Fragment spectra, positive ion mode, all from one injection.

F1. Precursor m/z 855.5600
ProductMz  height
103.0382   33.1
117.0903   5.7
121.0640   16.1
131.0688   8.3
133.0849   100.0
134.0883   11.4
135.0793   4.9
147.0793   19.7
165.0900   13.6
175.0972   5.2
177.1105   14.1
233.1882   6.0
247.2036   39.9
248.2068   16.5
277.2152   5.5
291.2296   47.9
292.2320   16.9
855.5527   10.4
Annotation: By mass alone: 165.0900 C10H13O2+, 133.0849 C6H13O3+, 121.0640 C8H9O+, 117.0903 C6H13O2+, 103.0382 C4H7O3+. Possible markers: 133.0849 (polyethylene glycol unit). No confident formula. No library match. It comes off at 833 s.

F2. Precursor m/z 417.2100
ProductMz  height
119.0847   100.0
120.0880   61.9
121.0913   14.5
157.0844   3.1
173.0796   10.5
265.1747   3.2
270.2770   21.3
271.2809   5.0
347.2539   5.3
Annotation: By mass alone: 173.0796 C8H13O4+, 119.0847 C9H11+. Formula candidates: C21H29N4O5+ 0.21. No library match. It comes off at 838 s.

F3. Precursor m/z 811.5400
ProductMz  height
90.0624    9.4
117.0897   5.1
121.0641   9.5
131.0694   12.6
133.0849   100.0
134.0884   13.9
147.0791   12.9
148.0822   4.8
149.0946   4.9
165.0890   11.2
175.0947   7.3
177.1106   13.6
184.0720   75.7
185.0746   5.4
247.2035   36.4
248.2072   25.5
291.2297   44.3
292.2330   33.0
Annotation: By mass alone: 133.0849 C6H13O3+, 131.0694 C6H11O3+, 121.0641 C8H9O+. Possible markers: 133.0849 (polyethylene glycol unit). No confident formula. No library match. It comes off at 848 s.

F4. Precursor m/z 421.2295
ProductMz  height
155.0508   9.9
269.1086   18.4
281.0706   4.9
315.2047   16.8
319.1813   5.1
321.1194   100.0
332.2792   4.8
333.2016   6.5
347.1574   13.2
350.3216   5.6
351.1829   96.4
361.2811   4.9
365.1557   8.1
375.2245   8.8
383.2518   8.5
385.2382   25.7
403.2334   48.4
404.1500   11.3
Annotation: Composition C18H39NaO7P+; not identified further. This scan alone may not settle the call. It comes off at 853 s.

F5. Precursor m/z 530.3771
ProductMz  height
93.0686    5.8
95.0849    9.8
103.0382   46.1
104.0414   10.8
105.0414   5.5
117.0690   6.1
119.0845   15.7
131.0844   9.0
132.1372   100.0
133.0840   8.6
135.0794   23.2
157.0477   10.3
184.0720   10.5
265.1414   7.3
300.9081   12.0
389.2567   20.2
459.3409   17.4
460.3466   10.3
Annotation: By mass alone: 135.0794 C9H11O+, 132.1372 C7H18NO+, 131.0844 C10H11+, 119.0845 C9H11+, 117.0690 C9H9+, 103.0382 C4H7O3+, 95.0849 C7H11+, 93.0686 C7H9+. No confident formula. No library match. It comes off at 853 s.

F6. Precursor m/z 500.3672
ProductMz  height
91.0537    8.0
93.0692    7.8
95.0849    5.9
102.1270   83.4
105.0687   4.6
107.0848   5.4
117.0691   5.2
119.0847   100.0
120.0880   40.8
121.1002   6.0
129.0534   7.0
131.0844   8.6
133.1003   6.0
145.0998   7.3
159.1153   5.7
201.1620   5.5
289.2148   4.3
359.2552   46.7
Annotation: By mass alone: 159.1153 C12H15+, 145.0998 C11H13+, 133.1003 C10H13+, 131.0844 C10H11+, 129.0534 C6H9O3+, 121.1002 C9H13+, 119.0847 C9H11+, 117.0691 C9H9+, 107.0848 C8H11+, 102.1270 C6H16N+, 95.0849 C7H11+, 93.0692 C7H9+, 91.0537 C7H7+. No confident formula. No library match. It comes off at 857 s.

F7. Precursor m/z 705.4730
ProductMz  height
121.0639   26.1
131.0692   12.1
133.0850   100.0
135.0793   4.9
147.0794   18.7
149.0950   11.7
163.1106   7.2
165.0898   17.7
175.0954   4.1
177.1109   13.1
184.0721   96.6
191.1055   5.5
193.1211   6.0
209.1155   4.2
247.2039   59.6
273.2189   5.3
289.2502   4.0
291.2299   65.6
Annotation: By mass alone: 163.1106 C11H15O+, 149.0950 C10H13O+, 133.0850 C6H13O3+, 131.0692 C6H11O3+, 121.0639 C8H9O+. Possible markers: 133.0850 (polyethylene glycol unit). No confident formula. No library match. It comes off at 861 s.

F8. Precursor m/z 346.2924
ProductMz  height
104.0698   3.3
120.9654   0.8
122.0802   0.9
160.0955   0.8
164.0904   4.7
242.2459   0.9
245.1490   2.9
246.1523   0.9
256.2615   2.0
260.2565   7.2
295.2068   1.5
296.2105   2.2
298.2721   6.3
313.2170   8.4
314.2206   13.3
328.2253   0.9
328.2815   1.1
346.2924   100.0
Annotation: Tentative composition C19H40NO4+. This scan alone may not settle the call. It comes off at 862 s.

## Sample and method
Source: Homo sapiens
Acquired on: LTQ Orbitrap Velos
Preparation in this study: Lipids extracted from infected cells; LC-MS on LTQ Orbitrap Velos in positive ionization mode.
Strain: 2B4
Time: 24 h post-infection
Material: cells
Method: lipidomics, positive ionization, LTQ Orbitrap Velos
Dose: MOI 5
Treatment: icSARS-CoV delta ORF6 mutant infection
Data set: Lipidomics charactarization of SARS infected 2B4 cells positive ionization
